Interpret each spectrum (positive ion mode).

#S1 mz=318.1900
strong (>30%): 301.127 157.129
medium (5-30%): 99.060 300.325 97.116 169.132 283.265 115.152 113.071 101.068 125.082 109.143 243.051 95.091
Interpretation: The ion is C15H28NO6+. This scan alone may not settle the call. Much of the strong signal is not assigned to this ion. Retention time: 14.9 min.

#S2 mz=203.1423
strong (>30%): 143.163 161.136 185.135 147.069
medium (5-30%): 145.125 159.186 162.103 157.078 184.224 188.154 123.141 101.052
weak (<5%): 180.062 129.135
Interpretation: Ion formula probably C14H19O+. This spectrum alone may not be enough to confirm it. Much of the strong signal is not assigned to this ion. Retention time: 14.6 min.

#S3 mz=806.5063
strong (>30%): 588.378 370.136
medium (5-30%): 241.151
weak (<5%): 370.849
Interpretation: C48H69N3NaO6+; most likely C48H69N3O6 as [M+Na]+. No structure assigned. Likely class: Benzene and substituted derivatives. This scan alone may not settle the call. (p = 0.75). Retention time: 14.5 min.
Chance of each structure for C48H69N3O6 [M+Na]+: 30% Irganox 3114, CC(C)(C)c1cc(Cn2c(=O)n(Cc3cc(C(C)(C)C)c(O)c(C(C)(C)C)c3)c(=O)n(Cc3cc(C(C)(C)C)c(O)c(C(C)(C)C)c3)c2=O)cc(C(C)(C)C)c1O; 70% other
Peak formulas, by exact mass: 370.136: C17H21N3NaO5+

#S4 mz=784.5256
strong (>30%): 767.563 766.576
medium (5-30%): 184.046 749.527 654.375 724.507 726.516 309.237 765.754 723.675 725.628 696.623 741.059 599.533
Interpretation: Ion formula probably C46H75NO7P+. This scan alone may not settle the call. Retention time: 14.6 min.

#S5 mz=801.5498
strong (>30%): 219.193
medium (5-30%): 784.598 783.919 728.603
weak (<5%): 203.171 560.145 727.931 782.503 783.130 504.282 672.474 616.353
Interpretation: Tentatively Irganox 3114, CC(C)(C)c1cc(Cn2c(=O)n(Cc3cc(C(C)(C)C)c(O)c(C(C)(C)C)c3)c(=O)n(Cc3cc(C(C)(C)C)c(O)c(C(C)(C)C)c3)c2=O)cc(C(C)(C)C)c1O or a related isomer (C48H69N3O6, [M+NH4]+). This scan alone may not settle the call. (p = 0.67). Retention time: 14.7 min.
Chance of each structure for C48H69N3O6 [M+NH4]+: 28% Irganox 3114, CC(C)(C)c1cc(Cn2c(=O)n(Cc3cc(C(C)(C)C)c(O)c(C(C)(C)C)c3)c(=O)n(Cc3cc(C(C)(C)C)c(O)c(C(C)(C)C)c3)c2=O)cc(C(C)(C)C)c1O; 72% other

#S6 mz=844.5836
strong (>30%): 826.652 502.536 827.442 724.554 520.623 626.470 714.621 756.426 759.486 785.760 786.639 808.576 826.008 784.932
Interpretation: Ion formula probably C49H83NO8P+. This scan alone may not settle the call. Retention time: 14.5 min.

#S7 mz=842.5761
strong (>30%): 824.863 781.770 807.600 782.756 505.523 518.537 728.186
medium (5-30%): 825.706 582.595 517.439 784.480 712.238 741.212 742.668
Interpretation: Ion formula probably C50H76N5O6+. This ion alone may not settle the call. Retention time: 14.7 min.

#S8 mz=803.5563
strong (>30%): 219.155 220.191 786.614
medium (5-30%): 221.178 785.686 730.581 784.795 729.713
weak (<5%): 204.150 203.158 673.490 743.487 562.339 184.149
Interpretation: Ion formula probably C48H73N4O6+. What was isolated is the M+2 isotope of that ion. Retention time: 14.7 min.

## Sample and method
MS platform: LTQ Velos ETD
Method: LC-MS/MS lipidomics positive mode
Run type: pooled QC
Dataset: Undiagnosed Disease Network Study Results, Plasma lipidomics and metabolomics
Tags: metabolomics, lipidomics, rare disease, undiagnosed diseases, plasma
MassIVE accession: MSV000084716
